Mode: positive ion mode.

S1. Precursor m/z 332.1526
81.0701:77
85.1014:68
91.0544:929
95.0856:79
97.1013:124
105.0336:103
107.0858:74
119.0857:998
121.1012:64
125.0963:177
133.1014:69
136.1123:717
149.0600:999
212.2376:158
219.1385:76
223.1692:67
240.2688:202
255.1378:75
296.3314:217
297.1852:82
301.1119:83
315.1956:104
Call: Low-mass fragments fit 136.1123 C9H14N+, 133.1014 C10H13+, 125.0963 C8H13O+, 121.1012 C9H13+, 119.0857 C9H11+, 107.0858 C8H11+, 97.1013 C7H13+, 95.0856 C7H11+, 91.0544 C7H7+, 85.1014 C6H13+, 81.0701 C6H9+. Formula candidates: C18H23ClN3O+ (score 0.48, explains 69%); C15H26NO5S+ (score 0.19, explains 72%). RT 9.9 min.

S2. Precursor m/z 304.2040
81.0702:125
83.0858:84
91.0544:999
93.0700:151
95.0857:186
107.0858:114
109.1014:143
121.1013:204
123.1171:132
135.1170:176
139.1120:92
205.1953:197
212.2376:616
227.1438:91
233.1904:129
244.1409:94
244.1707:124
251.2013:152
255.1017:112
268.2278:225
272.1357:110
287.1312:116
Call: Mass differences fit HCl to 268.2278. Low-mass fragments fit 139.1120 C9H15O+, 135.1170 C10H15+, 123.1171 C9H15+, 121.1013 C9H13+, 109.1014 C8H13+, 107.0858 C8H11+, 95.0857 C7H11+, 93.0700 C7H9+, 91.0544 C7H7+, 83.0858 C6H11+, 81.0702 C6H9+. Formula candidates: C15H31NO3P+ (score 0.15, explains 75%). RT 9.9 min.

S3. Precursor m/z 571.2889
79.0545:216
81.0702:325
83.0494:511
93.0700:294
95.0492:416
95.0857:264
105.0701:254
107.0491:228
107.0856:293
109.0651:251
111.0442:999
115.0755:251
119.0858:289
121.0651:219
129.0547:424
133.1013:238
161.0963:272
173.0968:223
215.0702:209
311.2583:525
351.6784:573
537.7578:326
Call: Low-mass fragments fit 133.1013 C10H13+, 129.0547 C6H9O3+, 121.0651 C8H9O+, 119.0858 C9H11+, 115.0755 C6H11O2+, 111.0442 C6H7O2+, 109.0651 C7H9O+, 107.0856 C8H11+, 107.0491 C7H7O+, 105.0701 C8H9+, 95.0857 C7H11+, 95.0492 C6H7O+, 93.0700 C7H9+, 83.0494 C5H7O+, 81.0702 C6H9+, 79.0545 C6H7+. RT 10.0 min.

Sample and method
Source given for the study: Ocean Environmental Samples
MS platform: Q Exactive
Sample metadata: method: Q Exactive LC-MS
Study: 220420 PlumesBlooms EnvMetabOrbi
Accession: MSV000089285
